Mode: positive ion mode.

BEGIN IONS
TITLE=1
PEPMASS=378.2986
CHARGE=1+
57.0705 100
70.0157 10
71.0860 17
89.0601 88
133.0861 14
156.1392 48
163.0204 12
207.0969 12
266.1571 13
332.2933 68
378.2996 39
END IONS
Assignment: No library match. Formula: undetermined. Mass differences fit CH2O2 to 332.2933. tR 644 s.

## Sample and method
Instrument: Q Exactive
Study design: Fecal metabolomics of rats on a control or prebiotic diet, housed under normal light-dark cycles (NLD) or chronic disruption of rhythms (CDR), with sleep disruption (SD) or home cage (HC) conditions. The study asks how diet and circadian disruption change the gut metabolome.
Run type: blank
Study: ONR Primary - Rat - fecal
Accession: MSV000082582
